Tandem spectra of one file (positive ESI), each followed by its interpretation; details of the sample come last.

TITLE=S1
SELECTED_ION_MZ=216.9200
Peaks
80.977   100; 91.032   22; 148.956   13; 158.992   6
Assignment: Likely inorganic or metal-containing ion. (p = 0.80). RT 110 s.

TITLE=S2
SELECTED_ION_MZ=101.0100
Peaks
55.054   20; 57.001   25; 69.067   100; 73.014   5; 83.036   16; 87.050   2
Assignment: Likely inorganic or metal-containing ion. A better scan would help confirm this. (p = 0.78). RT 92 s.

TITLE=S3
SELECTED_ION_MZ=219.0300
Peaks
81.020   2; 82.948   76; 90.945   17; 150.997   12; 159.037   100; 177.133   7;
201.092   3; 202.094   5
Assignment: Likely inorganic or metal-containing ion. A better scan would help confirm this. (p = 0.78). RT 109 s.

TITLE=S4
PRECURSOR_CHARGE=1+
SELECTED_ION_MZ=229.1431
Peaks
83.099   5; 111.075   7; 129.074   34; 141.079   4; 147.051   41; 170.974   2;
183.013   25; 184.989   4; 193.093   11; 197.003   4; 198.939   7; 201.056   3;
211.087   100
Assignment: Ion formula C12H21O4+; adduct and structure open. A better scan would help confirm this. Much of the strong signal is not assigned to this ion. RT 89 s.

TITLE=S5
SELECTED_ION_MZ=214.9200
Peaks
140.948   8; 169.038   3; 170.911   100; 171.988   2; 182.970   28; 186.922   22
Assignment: Likely inorganic or metal-containing ion. A better scan would help confirm this. (p = 0.78). RT 97 s.

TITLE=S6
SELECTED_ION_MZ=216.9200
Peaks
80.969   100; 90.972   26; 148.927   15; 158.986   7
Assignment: Likely inorganic or metal-containing ion. A better scan would help confirm this. (p = 0.78). RT 106 s.

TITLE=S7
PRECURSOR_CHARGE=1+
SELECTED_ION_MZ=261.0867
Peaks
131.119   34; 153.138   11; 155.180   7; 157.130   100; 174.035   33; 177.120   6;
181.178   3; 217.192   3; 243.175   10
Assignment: Ion formula C8H18N2NaO4S+; adduct and structure open. A better scan would help confirm this. RT 111 s.

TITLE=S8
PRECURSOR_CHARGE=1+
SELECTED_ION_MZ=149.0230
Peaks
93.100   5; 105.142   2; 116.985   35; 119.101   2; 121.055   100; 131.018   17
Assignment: Tentative composition C8H5O3+. A better scan would help confirm this. Much of the strong signal is not assigned to this ion. RT 88 s.

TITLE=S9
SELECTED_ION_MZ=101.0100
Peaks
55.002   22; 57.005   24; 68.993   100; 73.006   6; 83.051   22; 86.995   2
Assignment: Likely inorganic or metal-containing ion. A better scan would help confirm this. (p = 0.78). RT 91 s.

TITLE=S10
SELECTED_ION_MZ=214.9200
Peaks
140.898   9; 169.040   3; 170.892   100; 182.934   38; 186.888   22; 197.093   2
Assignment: Likely inorganic or metal-containing ion. A better scan would help confirm this. (p = 0.78). RT 96 s.

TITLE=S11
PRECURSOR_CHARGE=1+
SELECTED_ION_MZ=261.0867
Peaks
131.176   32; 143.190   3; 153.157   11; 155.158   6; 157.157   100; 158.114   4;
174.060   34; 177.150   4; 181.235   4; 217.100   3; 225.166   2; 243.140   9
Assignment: Ion formula C8H18N2NaO4S+; adduct and structure open. A better scan would help confirm this. Much of the strong signal is not assigned to this ion. RT 112 s.

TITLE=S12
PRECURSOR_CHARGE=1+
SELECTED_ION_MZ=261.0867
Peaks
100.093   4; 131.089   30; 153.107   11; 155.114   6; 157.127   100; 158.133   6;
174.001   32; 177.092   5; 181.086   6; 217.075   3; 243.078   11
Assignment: Ion formula C8H18N2NaO4S+; adduct and structure open. A better scan would help confirm this. Much of the strong signal is not assigned to this ion. RT 110 s.

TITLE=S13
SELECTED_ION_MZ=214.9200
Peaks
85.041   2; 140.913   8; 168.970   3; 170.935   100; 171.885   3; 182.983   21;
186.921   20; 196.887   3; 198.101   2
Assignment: Likely inorganic or metal-containing ion. (p = 0.80). RT 99 s.

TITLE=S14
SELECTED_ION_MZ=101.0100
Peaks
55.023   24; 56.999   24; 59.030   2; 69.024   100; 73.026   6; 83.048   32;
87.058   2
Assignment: Likely inorganic or metal-containing ion. A better scan would help confirm this. (p = 0.68). RT 90 s.

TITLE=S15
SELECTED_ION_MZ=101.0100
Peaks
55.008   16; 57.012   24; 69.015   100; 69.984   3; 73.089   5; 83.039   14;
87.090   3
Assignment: Likely inorganic or metal-containing ion. A better scan would help confirm this. (p = 0.78). RT 94 s.

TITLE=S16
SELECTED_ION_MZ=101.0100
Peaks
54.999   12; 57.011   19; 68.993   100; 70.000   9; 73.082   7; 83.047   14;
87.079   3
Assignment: Likely inorganic or metal-containing ion. A better scan would help confirm this. (p = 0.78). RT 101 s.

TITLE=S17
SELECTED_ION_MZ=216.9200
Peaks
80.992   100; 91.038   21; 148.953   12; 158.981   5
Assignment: Likely inorganic or metal-containing ion. (p = 0.80). RT 107 s.

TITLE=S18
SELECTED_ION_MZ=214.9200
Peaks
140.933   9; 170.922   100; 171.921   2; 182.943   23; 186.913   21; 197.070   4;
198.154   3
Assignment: Likely inorganic or metal-containing ion. A better scan would help confirm this. (p = 0.78). RT 98 s.

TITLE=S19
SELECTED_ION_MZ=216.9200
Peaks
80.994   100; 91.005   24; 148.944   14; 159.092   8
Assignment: Likely inorganic or metal-containing ion. A better scan would help confirm this. (p = 0.78). RT 106 s.

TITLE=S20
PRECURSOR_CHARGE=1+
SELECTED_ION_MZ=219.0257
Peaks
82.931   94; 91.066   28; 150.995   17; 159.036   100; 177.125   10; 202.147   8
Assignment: Likely inorganic or metal-containing ion. A better scan would help confirm this. (p = 0.78). RT 110 s.

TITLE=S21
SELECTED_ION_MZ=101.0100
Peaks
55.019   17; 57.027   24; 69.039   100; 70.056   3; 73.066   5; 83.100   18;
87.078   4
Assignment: Likely inorganic or metal-containing ion. A better scan would help confirm this. (p = 0.78). RT 94 s.

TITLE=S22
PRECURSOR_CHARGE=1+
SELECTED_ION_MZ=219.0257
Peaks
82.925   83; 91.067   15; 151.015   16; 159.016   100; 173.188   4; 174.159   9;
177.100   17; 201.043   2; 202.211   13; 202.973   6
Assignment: Likely inorganic or metal-containing ion. A better scan would help confirm this. (p = 0.77). RT 112 s.

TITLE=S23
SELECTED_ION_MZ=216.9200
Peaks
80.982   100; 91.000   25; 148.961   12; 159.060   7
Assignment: Likely inorganic or metal-containing ion. (p = 0.65). RT 108 s.

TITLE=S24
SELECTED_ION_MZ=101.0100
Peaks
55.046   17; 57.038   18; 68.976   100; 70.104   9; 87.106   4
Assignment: Likely inorganic or metal-containing ion. A better scan would help confirm this. (p = 0.78). RT 100 s.

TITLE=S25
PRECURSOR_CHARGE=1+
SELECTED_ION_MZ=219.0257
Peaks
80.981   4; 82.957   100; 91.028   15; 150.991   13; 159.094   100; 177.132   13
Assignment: Likely inorganic or metal-containing ion. A better scan would help confirm this. (p = 0.78). RT 111 s.

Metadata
Species: Homo sapiens
Acquired on: LTQ Orbitrap Velos (Thermo Scientific)
Run details: material: maternal plasma
Project: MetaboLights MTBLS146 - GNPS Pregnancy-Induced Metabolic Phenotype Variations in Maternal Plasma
